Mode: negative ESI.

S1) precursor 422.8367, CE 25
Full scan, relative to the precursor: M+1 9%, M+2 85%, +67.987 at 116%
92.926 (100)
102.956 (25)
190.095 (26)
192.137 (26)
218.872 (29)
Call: Likely inorganic or metal-containing ion. Retention 18.8 min.

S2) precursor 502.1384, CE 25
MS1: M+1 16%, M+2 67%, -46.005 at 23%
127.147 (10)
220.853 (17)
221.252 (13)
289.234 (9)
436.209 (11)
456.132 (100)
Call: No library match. Formula candidates: C24H25ClN3O7-, score 0.14. Neutral losses: CH2O2 to 456.132. Retention 19.1 min.

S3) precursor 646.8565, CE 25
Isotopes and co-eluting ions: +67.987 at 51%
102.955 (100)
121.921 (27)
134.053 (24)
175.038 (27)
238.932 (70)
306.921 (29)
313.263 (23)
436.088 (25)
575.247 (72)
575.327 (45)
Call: Likely inorganic or metal-containing ion. A better scan would help confirm this. Retention 19.3 min.

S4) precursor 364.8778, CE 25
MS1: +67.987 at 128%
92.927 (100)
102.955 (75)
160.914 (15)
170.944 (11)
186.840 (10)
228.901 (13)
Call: Likely inorganic or metal-containing ion. Retention 19.8 min.

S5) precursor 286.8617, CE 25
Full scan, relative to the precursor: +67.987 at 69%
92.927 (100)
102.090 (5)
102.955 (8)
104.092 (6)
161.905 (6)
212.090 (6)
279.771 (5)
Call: Likely inorganic or metal-containing ion. Retention 19.9 min.

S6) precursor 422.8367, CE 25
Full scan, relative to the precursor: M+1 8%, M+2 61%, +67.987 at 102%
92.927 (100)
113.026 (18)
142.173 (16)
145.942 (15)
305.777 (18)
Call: Likely inorganic or metal-containing ion. Retention 20.0 min.

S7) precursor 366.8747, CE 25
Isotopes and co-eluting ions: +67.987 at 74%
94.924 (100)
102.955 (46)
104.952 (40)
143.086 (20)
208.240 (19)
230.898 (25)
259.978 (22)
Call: Likely inorganic or metal-containing ion. Retention 20.3 min.

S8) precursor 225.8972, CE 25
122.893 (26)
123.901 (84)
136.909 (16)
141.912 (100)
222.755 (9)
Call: Likely inorganic or metal-containing ion. Retention 20.5 min.

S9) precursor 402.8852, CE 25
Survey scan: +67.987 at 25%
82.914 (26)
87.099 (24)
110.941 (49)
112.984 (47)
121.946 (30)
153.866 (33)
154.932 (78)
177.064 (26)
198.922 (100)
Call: Likely inorganic or metal-containing ion. Retention 20.5 min.

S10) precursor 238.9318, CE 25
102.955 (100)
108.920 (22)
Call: Likely inorganic or metal-containing ion. A better scan would help confirm this. The spectrum may be mixed. Retention 20.9 min.

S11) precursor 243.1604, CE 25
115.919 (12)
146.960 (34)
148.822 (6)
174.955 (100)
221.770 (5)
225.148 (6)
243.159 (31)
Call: Best ion formula, uncertain: C13H23O4-. Much of the strong signal is not assigned to this ion. The spectrum may be mixed. Retention 21.0 min.

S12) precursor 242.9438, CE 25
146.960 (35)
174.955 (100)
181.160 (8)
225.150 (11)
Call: Likely inorganic or metal-containing ion. A better scan would help confirm this. The spectrum may be mixed. Retention 21.1 min.

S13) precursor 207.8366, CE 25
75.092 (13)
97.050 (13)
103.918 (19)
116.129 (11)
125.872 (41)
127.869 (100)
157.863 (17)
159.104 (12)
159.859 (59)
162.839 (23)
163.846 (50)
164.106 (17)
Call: Likely inorganic or metal-containing ion. Retention 21.1 min.

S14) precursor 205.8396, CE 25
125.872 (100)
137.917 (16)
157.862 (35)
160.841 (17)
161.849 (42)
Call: Likely inorganic or metal-containing ion. Retention 21.1 min.

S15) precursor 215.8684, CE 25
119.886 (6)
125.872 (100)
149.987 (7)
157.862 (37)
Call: Likely inorganic or metal-containing ion. Retention 21.1 min.

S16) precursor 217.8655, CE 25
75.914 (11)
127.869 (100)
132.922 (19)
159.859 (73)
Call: Likely inorganic or metal-containing ion. Retention 21.1 min.

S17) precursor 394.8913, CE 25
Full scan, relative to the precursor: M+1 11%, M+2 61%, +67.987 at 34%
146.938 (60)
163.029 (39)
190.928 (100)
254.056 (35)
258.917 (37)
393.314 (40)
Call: Likely inorganic or metal-containing ion. A better scan would help confirm this. Retention 22.1 min.

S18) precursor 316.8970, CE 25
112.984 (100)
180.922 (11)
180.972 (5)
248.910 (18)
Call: Likely inorganic or metal-containing ion. The spectrum may be mixed. Retention 22.5 min.

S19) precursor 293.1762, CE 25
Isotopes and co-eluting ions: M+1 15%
87.536 (11)
97.479 (14)
105.460 (13)
120.776 (11)
192.509 (14)
221.155 (79) C14H21O2-
236.105 (100) C13H16O4-•
293.176 (22) C17H25O4- (precursor)
Call: C17H25O4-; most likely C17H26O4 as [M-H]-. No structure assigned. Retention 22.7 min.

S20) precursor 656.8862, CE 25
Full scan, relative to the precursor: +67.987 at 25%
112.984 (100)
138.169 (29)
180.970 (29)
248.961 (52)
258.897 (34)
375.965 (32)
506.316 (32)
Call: Likely inorganic or metal-containing ion. Retention 23.0 min.

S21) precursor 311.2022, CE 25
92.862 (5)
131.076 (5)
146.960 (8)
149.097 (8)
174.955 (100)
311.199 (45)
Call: Best ion formula, uncertain: C21H27O2-. Much of the strong signal is not assigned to this ion. The spectrum may be mixed. Retention 24.0 min.

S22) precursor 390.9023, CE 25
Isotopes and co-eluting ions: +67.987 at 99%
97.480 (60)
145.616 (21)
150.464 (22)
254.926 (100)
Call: Likely salt cluster ion: C2H7N2O13Na2K2-. A better scan would help confirm this. Retention 24.0 min.

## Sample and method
Organism or sample type: Homo sapiens
MS platform: Thermo Q Exactive Orbitrap
Preparation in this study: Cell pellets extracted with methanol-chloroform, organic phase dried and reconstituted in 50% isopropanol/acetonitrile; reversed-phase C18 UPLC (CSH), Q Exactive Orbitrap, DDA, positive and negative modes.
Genotype: STBD1 knockdown (shSTBD1)
Material: renal cancer cells
Extract: methanol-chloroform lipid extraction
Method: negative ion mode
Strain: RCC4
Medium: DMEM with 10% fetal bovine serum
Dataset: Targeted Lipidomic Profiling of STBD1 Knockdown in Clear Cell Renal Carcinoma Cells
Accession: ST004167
